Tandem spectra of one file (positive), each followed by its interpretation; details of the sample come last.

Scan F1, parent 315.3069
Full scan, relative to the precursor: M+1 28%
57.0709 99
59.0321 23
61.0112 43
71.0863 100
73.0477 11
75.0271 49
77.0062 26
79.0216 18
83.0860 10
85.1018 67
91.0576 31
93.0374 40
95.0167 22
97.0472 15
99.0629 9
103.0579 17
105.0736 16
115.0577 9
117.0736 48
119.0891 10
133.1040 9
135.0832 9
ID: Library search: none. No confident formula. By mass alone: 85.1018 C6H13+, 83.0860 C6H11+, 71.0863 C5H11+. Retention time: 4.1 min. Collision energy 30.

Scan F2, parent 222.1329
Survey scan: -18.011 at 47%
57.0709 3
58.0660 5 C3H8N+
69.0707 3
69.9496 7
70.0657 3
88.0763 5 C4H10NO+
116.0711 100 C5H10NO2+
130.0650 4
149.0233 8
149.9611 2
158.0607 7
159.0644 4
160.0969 2
161.0967 4
161.9612 8
175.0874 51
176.0898 12
177.1267 4
178.1236 8
179.9709 4
194.1384 5 C8H20NO4+ (loss of CO)
204.1235 8 C9H18NO4+ (loss of H2O)
ID: Tentative composition C9H20NO5+. (p = 0.51). Retention time: 4.1 min. Collision energy 30.

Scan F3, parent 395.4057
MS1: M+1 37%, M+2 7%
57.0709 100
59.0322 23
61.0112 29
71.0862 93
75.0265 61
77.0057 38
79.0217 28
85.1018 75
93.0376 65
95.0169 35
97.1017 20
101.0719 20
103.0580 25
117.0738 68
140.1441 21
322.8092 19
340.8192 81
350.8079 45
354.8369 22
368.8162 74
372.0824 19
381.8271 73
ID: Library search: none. No confident formula. By mass alone: 140.1441 C9H18N+, 101.0719 C4H9N2O+, 97.1017 C7H13+, 85.1018 C6H13+, 71.0862 C5H11+. Retention time: 4.1 min. Collision energy 30.

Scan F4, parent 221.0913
57.0709 4
58.0660 2
109.1014 2
116.0711 34 C5H10NO2+
130.0650 4 C9H8N+ (loss of C2H5NO3)
157.0759 3
158.0608 12 C10H8NO+ (loss of CH5NO2)
161.0973 8
161.9612 4
175.0875 100 C10H11N2O+ (loss of CH2O2)
176.0894 4
194.1384 3
204.0655 5 C11H10NO3+ (loss of NH3)
205.1592 2
221.0924 23 precursor
ID: [M+H]+ of C11H12N2O3; best candidate, uncertain: Oxindolylalanine, NC(CC1C(=O)Nc2ccccc21)C(=O)O. (p = 0.67). Retention time: 4.1 min. Collision energy 30.
Candidates for C11H12N2O3 [M+H]+, with the chance of each: Oxindolylalanine, NC(CC1C(=O)Nc2ccccc21)C(=O)O: 67%; other: 33%

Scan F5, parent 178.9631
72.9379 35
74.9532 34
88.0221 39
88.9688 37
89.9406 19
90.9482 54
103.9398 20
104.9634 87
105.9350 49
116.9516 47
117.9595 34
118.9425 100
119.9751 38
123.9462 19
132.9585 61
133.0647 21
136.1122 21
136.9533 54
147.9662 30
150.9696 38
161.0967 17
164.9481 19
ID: Reads as inorganic or metal-containing ion. (p = 0.80). Retention time: 4.1 min. Collision energy 30.

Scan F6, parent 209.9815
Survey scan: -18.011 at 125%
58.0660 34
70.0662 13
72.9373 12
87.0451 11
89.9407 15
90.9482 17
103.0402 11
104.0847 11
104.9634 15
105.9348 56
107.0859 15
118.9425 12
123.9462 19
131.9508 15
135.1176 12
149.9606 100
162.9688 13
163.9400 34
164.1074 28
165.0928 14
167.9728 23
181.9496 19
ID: Reads as inorganic or metal-containing ion. (p = 0.80). Retention time: 4.1 min. Collision energy 30.

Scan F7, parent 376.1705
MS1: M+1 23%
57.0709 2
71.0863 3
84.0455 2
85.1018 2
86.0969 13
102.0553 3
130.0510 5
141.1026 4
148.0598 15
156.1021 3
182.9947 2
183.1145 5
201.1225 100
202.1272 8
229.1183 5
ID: Composition C15H26N3O8+; not identified further. This scan alone may not settle the call. Retention time: 4.1 min. Collision energy 30.

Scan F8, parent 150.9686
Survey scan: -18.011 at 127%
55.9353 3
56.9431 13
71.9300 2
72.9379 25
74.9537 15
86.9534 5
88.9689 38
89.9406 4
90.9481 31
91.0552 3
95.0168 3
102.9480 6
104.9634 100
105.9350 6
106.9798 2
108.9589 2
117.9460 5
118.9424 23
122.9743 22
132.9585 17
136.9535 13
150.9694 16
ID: Reads as inorganic or metal-containing ion. (p = 0.80). Retention time: 4.2 min. Collision energy 30.

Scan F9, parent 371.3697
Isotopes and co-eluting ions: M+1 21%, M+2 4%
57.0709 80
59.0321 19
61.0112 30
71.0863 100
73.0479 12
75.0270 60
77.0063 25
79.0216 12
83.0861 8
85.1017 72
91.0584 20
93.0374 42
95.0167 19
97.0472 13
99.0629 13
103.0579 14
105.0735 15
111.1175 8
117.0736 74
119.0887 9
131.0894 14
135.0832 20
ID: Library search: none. No confident formula. By mass alone: 111.1175 C8H15+, 85.1017 C6H13+, 83.0861 C6H11+, 71.0863 C5H11+. Retention time: 4.2 min. Collision energy 30.

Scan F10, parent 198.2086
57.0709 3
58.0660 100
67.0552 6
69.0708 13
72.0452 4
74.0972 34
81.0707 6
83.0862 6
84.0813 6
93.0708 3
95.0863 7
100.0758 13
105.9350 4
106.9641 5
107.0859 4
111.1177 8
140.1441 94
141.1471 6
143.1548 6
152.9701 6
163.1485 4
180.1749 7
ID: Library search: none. No confident formula. By mass alone: 143.1548 C8H19N2+, 140.1441 C9H18N+. Retention time: 4.2 min. Collision energy 30.

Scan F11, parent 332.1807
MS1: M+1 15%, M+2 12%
57.0705 17 C4H9+
58.9956 14
61.0112 15
71.0863 17 C5H11+
75.0271 31
77.0065 25
85.1018 11 C6H13+
86.0970 100 C5H12N+
93.0376 23
95.0168 30
98.9845 16
117.0738 69
119.0533 15
131.0896 26
133.0676 16
135.0833 34
148.0600 52 C5H10NO4+
157.1337 90 C8H17N2O+
185.1281 30 C9H17N2O2+
219.0980 65 C8H15N2O5+
288.8477 12
299.2767 17
ID: Tentative composition C14H26N3O6+. (p = 0.59). Retention time: 4.2 min. Collision energy 30.
Candidates for C14H25N3O6 [M+H]+, with the chance of each: Ile-Ala-Glu, CCC(C)C(N)C(=O)NC(C)C(=O)NC(CCC(=O)O)C(=O)O: 10%; COC(=O)C(CC(=O)O)NC(=O)C(C)NC(=O)C(N)CC(C)C (in silico): 4%; other: 86%

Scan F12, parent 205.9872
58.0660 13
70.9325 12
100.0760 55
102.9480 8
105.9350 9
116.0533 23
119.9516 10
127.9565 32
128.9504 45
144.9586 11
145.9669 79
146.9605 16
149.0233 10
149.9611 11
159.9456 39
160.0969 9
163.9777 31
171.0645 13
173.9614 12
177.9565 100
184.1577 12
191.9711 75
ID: Reads as inorganic or metal-containing ion. (p = 0.80). Retention time: 4.2 min. Collision energy 30.

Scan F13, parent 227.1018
57.0709 3
58.0660 6 C3H8N+
67.0552 4
69.0707 5 C5H9+
70.0657 19 C4H8N+
81.0707 5 C6H9+
84.0447 41 C4H6NO+
90.9770 9
93.0699 3
95.0863 7 C7H11+
97.0654 4
100.1131 4
107.0859 3
109.1014 3
116.0710 100 C5H10NO2+
121.1011 6 C9H13+
123.1167 4 C9H15+
149.1338 4
171.1197 3
181.0985 16 C9H13N2O2+ (loss of CH2O2)
209.0916 8
227.1017 33 precursor
ID: [M+H]+ of C10H14N2O4; a weak lead is PyroGlu-Pro, O=C1CCC(C(=O)N2CCCC2C(=O)O)N1 or something close to it. Likely class: Carboxylic acids and derivatives. (p = 0.55). Retention time: 4.2 min. Collision energy 30.
Candidates, with the chance of each: PyroGlu-Pro, O=C1CCC(C(=O)N2CCCC2C(=O)O)N1 as [M+H]+: 55%; Glu-Pro, NC(CCC(=O)O)C(=O)N1CCCC1C(=O)O as [M+H-H2O]+: 6%; other: 39%

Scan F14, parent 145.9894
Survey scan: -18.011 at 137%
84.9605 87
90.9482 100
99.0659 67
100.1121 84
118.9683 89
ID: Reads as inorganic or metal-containing ion. (p = 0.65). Retention time: 4.3 min. Collision energy 30.

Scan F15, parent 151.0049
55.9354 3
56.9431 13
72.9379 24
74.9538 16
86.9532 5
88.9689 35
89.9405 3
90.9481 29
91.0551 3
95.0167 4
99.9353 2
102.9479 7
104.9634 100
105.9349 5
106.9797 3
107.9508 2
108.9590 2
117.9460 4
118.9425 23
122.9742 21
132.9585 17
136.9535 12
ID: Reads as inorganic or metal-containing ion. (p = 0.80). Retention time: 4.3 min. Collision energy 30.

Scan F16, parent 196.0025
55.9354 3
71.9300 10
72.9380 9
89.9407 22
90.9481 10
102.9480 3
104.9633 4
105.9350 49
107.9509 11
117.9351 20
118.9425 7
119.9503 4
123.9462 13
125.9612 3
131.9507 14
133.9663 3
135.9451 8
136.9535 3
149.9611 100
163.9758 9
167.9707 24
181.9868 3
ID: Reads as inorganic or metal-containing ion. (p = 0.80). Retention time: 4.3 min. Collision energy 30.

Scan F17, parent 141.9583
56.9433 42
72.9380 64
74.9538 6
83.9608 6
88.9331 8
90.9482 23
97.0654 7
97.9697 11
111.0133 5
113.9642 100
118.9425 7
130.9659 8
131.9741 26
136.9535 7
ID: Reads as inorganic or metal-containing ion. (p = 0.80). Retention time: 4.3 min. Collision energy 30.

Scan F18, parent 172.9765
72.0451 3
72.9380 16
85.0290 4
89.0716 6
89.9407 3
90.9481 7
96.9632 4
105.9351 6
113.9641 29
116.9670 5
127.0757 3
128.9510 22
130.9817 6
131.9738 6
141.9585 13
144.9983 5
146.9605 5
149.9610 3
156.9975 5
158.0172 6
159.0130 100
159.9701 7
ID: Reads as inorganic or metal-containing ion. (p = 0.80). Retention time: 4.3 min. Collision energy 30.

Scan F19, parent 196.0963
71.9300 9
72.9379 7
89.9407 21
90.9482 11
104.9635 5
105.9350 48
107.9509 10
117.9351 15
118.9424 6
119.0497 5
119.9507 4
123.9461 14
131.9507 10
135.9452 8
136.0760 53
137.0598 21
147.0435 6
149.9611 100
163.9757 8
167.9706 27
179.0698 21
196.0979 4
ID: Tentative composition C10H14NO3+. Much of the strong signal is not assigned to this ion. Retention time: 4.4 min. Collision energy 30.

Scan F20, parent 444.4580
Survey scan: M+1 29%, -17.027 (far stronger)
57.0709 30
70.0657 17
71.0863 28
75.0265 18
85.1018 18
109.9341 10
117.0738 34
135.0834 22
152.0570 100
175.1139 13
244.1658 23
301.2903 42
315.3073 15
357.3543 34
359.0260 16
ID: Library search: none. No confident formula. By mass alone: 85.1018 C6H13+, 71.0863 C5H11+, 70.0657 C4H8N+. Retention time: 4.4 min. Collision energy 30.

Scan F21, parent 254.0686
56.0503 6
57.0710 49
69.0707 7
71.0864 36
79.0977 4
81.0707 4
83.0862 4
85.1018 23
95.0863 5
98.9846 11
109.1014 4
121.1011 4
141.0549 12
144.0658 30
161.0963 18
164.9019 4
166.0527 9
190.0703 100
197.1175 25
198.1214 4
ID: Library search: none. No confident formula. By mass alone: 144.0658 C6H10NO3+, 95.0863 C7H11+, 85.1018 C6H13+, 69.0707 C5H9+, 56.0503 C3H6N+. Retention time: 4.4 min. Collision energy 30.

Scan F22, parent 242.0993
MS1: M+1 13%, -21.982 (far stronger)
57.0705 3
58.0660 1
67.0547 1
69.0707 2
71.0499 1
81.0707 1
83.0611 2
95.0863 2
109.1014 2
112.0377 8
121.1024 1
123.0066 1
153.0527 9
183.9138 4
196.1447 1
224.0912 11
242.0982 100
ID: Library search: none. No confident formula. Mass differences fit H2O to 224.0912. By mass alone: 81.0707 C6H9+, 71.0499 C4H7O+, 69.0707 C5H9+, 67.0547 C5H7+, 57.0705 C4H9+. Retention time: 4.4 min. Collision energy 30.

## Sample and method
Sample origin: Homo sapiens
Mass spectrometer: Agilent 6545 QTOF
Run details: material: breast cancer cells; extract: 80% methanol; genotype: KDM2B knockdown (shKDM2B); strain: MDA-MB-231; chromatography: Reversed phase; Agilent InfityLab Poroshell 120 SB-C18 (100 x 2.1mm, 2.7um)
Project: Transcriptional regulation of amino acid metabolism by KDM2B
